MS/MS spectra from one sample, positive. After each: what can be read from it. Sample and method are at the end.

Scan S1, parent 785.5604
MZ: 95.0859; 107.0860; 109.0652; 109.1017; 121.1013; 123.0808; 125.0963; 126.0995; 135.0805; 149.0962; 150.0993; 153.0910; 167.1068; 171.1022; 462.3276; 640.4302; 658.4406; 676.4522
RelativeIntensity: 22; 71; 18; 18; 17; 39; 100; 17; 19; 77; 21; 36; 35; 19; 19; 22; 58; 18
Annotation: C43H78NO11+; most likely C43H74O11 as [M+NH4]+. No structure assigned. What was isolated is the M+1 isotope of that ion. Confidence 0.83. It comes off at 15.2 min.

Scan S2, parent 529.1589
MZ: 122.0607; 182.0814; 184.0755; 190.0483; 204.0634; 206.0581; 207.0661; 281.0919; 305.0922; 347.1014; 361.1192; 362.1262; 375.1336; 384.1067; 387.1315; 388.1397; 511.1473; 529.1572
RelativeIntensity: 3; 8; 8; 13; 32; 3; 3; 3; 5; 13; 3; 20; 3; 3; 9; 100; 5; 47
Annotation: Formula candidates: C29H25N2O8+ (93% of fragment height); C27H26N2NaO8+ (100% of fragment height). Neutral losses: C2H8NO4P to 388.1397. It comes off at 15.2 min.

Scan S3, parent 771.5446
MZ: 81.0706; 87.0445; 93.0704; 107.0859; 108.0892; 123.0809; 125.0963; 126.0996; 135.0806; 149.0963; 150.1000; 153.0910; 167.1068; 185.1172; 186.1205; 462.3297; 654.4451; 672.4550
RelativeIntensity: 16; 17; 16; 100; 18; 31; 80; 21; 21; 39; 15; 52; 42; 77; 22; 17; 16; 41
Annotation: C42H76NO11+; most likely C42H72O11 as [M+NH4]+. No structure assigned. What was isolated is the M+1 isotope of that ion. Confidence 0.91. It comes off at 15.3 min.

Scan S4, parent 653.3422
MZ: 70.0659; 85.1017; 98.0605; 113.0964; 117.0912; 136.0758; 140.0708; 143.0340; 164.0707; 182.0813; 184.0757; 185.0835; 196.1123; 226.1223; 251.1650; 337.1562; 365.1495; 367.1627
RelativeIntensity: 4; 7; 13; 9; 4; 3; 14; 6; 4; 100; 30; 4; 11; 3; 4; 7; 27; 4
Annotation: Formula candidates: C36H49N2O9+ (97% of fragment height). By mass alone: 140.0708 C7H10NO2+, 113.0964 C7H13O+, 98.0605 C5H8NO+, 85.1017 C6H13+. It comes off at 15.3 min.

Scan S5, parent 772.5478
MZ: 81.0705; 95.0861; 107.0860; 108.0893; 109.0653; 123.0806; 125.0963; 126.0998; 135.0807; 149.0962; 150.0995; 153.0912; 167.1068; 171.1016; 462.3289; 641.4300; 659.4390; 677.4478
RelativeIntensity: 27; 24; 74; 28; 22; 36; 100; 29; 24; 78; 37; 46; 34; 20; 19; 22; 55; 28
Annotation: C42H76NO11+; most likely C42H72O11 as [M+NH4]+. No structure assigned. What was isolated is the M+2 isotope of that ion. Confidence 0.76. It comes off at 15.3 min.

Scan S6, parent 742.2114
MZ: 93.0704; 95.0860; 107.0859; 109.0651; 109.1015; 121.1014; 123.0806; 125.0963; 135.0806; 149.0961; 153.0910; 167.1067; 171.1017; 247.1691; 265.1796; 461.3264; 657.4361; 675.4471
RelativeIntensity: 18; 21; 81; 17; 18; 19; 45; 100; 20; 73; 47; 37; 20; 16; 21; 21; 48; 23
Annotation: Formula candidates: C39H36NO14+ (82% of fragment height). By mass alone: 135.0806 C9H11O+, 125.0963 C8H13O+, 123.0806 C8H11O+, 121.1014 C9H13+, 109.1015 C8H13+, 109.0651 C7H9O+, 107.0859 C8H11+, 95.0860 C7H11+, 93.0704 C7H9+. It comes off at 15.4 min.

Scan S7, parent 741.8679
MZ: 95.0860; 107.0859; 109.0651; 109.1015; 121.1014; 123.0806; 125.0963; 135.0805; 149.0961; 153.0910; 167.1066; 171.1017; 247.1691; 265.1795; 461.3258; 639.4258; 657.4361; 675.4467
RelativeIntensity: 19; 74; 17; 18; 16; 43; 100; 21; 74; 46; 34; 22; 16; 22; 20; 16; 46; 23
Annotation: By mass alone: 125.0963 C8H13O+, 123.0806 C8H11O+, 121.1014 C9H13+, 109.1015 C8H13+, 109.0651 C7H9O+, 107.0859 C8H11+, 95.0860 C7H11+. It comes off at 15.4 min.

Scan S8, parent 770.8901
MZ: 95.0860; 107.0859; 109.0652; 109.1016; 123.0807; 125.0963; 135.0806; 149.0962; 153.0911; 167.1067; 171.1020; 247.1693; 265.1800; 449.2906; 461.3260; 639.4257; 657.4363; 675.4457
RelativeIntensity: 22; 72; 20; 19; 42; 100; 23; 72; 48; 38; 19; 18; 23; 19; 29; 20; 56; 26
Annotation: By mass alone: 171.1020 C9H15O3+, 149.0962 C10H13O+, 135.0806 C9H11O+, 125.0963 C8H13O+, 123.0807 C8H11O+, 109.1016 C8H13+, 109.0652 C7H9O+, 107.0859 C8H11+, 95.0860 C7H11+. It comes off at 15.5 min.

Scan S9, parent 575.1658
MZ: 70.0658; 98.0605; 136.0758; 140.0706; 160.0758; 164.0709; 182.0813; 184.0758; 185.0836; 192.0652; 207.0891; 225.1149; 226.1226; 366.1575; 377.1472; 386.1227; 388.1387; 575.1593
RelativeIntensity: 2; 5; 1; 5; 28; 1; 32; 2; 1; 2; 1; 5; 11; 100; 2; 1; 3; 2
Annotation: Formula candidates: C30H27N2O10+ (97% of fragment height). By mass alone: 98.0605 C5H8NO+. It comes off at 15.6 min.

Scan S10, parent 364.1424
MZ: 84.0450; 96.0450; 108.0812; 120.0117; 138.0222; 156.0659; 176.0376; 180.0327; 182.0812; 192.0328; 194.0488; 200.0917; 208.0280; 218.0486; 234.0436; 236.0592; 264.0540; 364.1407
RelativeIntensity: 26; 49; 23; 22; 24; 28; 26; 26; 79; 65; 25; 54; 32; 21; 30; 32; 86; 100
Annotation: Formula candidates: C15H26NO7S+ (100% of fragment height). If C15H26NO7S+: assigned ions: 264.0540 C9H14NO6S+, 236.0592 C8H14NO5S+, 234.0436 C8H12NO5S+, 218.0486 C8H12NO4S+, 208.0280 C6H10NO5S+, 200.0917 C9H14NO4+, 194.0488 C6H12NO4S+, 192.0328 C6H10NO4S+, 182.0812 C9H12NO3+, 180.0327 C5H10NO4S+, 176.0376 C6H10NO3S+, 156.0659 C7H10NO3+, 138.0222 C3H8NO3S+, 120.0117 C3H6NO2S+, 108.0812 C7H10N+, 96.0450 C5H6NO+, 84.0450 C4H6NO+. It comes off at 15.7 min.

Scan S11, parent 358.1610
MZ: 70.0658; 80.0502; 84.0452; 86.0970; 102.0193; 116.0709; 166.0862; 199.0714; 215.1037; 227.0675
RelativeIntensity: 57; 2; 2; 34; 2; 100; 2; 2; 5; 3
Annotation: Best ion formula, uncertain: C15H24N3O7+. Confidence 0.52. It comes off at 15.8 min.
Annotated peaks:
  70.0658: C4H8N+
  86.0970: C5H12N+
  116.0709: C5H10NO2+
  215.1037: C9H15N2O4+

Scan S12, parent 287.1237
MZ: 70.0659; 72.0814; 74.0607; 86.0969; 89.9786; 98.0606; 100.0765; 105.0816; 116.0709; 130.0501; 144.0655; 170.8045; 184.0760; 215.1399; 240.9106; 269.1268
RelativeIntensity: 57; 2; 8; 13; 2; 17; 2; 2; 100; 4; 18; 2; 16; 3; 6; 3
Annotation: Best ion formula, uncertain: C12H19N2O6+. Confidence 0.71. It comes off at 15.9 min.
Annotated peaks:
  70.0659: C4H8N+
  74.0607: C3H8NO+
  86.0969: C5H12N+
  98.0606: C5H8NO+
  116.0709: C5H10NO2+
  130.0501: C5H8NO3+
  144.0655: C6H10NO3+

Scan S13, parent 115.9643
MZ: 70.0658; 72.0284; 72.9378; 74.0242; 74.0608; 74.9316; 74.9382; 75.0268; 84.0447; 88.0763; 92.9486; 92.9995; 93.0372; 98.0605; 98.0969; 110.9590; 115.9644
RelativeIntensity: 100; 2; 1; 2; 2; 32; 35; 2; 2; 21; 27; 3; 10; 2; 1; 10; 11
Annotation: No confident match or formula. It comes off at 15.9 min.

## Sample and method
Instrument: Q Exactive
This injection: run type: blank
Title: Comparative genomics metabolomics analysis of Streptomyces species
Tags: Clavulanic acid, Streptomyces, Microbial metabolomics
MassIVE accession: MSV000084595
